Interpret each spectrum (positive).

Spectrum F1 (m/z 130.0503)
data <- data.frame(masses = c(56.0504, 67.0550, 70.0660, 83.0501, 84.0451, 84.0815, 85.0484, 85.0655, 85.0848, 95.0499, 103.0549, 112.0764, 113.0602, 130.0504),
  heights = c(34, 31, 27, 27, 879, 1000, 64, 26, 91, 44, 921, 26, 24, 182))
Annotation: Tentatively Pyroglutamic acid, O=C1CCC(C(=O)O)N1 (C5H7NO3, [M+H]+). Some main peaks are unassigned, so the spectrum may be mixed. RT = 249 s

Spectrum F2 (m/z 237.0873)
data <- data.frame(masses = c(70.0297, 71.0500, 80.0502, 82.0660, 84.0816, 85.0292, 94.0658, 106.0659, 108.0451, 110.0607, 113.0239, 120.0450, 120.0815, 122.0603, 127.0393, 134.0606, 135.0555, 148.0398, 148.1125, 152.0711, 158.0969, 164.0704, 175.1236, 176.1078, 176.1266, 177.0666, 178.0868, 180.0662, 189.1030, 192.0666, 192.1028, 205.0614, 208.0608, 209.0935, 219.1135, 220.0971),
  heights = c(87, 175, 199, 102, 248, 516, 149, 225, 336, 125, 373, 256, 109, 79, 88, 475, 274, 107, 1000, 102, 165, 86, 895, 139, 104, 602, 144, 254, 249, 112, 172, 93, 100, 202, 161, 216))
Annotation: Ion formula probably C11H13N2O4+. The call may need more than this one scan. RT = 248 s.
Fragment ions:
70.0297 C3H4NO+
71.0500 C4H7O+
80.0502 C5H6N+
82.0660 C5H8N+
84.0816 C5H10N+
85.0292 C4H5O2+
94.0658 C6H8N+
106.0659 C7H8N+
108.0451 C6H6NO+
110.0607 C6H8NO+
113.0239 C5H5O3+
120.0450 C7H6NO+
120.0815 C8H10N+
122.0603 C7H8NO+
127.0393 C6H7O3+
134.0606 C8H8NO+
135.0555 C7H7N2O+
148.0398 C8H6NO2+
152.0711 C8H10NO2+
177.0666 C9H9N2O2+
178.0868 C10H12NO2+
180.0662 C9H10NO3+
192.0666 C10H10NO3+
205.0614 C10H9N2O3+
208.0608 C10H10NO4+
209.0935 C10H13N2O3+

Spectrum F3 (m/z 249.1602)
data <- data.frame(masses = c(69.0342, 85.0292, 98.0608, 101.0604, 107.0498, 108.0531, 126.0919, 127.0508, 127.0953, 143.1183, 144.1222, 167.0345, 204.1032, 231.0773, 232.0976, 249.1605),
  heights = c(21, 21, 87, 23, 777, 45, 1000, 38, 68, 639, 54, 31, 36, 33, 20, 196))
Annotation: Ion C14H21N2O2+, likely [M+H]+ of C14H20N2O2; structure open. RT = 250 s.
Fragment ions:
98.0608 C5H8NO+
107.0498 C7H7O+
126.0919 C7H12NO+
143.1183 C7H15N2O+
249.1605 precursor

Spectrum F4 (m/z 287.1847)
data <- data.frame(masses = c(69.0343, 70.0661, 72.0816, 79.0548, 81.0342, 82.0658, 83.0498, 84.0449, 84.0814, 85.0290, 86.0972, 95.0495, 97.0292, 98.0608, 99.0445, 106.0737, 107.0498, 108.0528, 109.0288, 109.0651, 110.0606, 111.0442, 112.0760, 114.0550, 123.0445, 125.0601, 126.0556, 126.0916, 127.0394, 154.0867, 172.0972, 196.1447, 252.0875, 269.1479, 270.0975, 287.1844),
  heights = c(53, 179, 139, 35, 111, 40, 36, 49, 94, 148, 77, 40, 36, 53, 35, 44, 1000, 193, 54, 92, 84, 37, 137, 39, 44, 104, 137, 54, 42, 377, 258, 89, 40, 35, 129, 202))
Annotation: Fragments with one fitting formula: 126.0916 C7H12NO+, 125.0601 C7H9O2+, 112.0760 C6H10NO+, 110.0606 C6H8NO+, 109.0651 C7H9O+, 98.0608 C5H8NO+, 86.0972 C5H12N+, 85.0290 C4H5O2+, 84.0814 C5H10N+, 81.0342 C5H5O+, 72.0816 C4H10N+, 69.0343 C4H5O+. No formula scored well. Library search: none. RT = 250 s

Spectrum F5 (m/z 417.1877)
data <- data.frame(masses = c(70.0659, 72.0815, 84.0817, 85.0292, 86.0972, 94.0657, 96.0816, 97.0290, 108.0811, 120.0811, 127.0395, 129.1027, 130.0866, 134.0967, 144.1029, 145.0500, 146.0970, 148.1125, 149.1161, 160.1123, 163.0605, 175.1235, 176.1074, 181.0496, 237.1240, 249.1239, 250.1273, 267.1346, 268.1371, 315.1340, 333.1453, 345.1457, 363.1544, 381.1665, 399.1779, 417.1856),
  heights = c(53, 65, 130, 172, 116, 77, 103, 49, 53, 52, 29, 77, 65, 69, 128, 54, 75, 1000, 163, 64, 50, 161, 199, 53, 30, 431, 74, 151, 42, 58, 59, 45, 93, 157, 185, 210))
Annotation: Precursor loses H2O to 399.1779, 2 H2O to 381.1665. Fragments with one fitting formula: 148.1125 C10H14N+, 146.0970 C10H12N+, 144.1029 C7H14NO2+, 134.0967 C9H12N+, 130.0866 C6H12NO2+, 129.1027 C6H13N2O+, 120.0811 C8H10N+, 108.0811 C7H10N+, 96.0816 C6H10N+, 94.0657 C6H8N+, 86.0972 C5H12N+, 85.0292 C4H5O2+, 84.0817 C5H10N+, 72.0815 C4H10N+, 70.0659 C4H8N+. No formula scored well. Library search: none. RT = 250 s

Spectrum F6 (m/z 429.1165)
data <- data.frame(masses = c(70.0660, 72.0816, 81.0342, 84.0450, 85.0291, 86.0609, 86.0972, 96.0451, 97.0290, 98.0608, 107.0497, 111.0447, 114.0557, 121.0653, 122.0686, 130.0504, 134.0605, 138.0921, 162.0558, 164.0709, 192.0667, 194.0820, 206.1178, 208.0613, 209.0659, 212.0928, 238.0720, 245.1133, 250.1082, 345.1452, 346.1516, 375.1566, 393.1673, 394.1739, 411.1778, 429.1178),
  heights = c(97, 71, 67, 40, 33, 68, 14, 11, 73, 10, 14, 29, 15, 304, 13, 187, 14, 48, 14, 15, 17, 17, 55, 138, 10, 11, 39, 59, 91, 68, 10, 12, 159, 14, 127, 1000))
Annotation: Fragments with one fitting formula: 138.0921 C8H12NO+, 130.0504 C5H8NO3+, 121.0653 C8H9O+, 111.0447 C6H7O2+, 97.0290 C5H5O2+, 86.0609 C4H8NO+, 85.0291 C4H5O2+, 84.0450 C4H6NO+, 81.0342 C5H5O+, 72.0816 C4H10N+, 70.0660 C4H8N+. No formula scored well. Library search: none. RT = 247 s

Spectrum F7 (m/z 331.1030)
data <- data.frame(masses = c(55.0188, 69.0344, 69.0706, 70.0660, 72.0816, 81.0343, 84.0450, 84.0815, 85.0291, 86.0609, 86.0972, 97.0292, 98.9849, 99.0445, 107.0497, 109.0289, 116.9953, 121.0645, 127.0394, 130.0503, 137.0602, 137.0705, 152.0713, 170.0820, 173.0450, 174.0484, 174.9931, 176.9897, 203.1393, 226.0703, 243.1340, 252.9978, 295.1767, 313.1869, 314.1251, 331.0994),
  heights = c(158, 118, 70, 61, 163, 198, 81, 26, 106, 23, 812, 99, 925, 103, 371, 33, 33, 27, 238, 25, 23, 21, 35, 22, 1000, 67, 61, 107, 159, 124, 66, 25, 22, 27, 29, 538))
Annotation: Fragments with one fitting formula: 127.0394 C6H7O3+, 107.0497 C7H7O+, 99.0445 C5H7O2+, 97.0292 C5H5O2+, 86.0972 C5H12N+, 85.0291 C4H5O2+, 84.0450 C4H6NO+, 81.0343 C5H5O+, 72.0816 C4H10N+, 70.0660 C4H8N+, 69.0706 C5H9+. No formula scored well. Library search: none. RT = 249 s

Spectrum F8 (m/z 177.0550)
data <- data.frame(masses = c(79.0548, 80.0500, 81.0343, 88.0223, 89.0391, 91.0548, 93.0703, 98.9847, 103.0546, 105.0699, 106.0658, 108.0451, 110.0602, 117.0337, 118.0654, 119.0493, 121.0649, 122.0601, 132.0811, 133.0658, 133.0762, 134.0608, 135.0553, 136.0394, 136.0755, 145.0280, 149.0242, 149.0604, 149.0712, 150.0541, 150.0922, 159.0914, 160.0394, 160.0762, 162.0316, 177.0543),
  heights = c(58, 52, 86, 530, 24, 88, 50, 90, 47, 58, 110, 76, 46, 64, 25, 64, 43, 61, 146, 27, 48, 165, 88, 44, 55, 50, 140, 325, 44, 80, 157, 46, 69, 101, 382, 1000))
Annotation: Ion formula probably C10H9O3+. RT = 249 s

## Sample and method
Organism: Cyrtopodium glutiniferum
Acquired on: Q Exactive Plus
Study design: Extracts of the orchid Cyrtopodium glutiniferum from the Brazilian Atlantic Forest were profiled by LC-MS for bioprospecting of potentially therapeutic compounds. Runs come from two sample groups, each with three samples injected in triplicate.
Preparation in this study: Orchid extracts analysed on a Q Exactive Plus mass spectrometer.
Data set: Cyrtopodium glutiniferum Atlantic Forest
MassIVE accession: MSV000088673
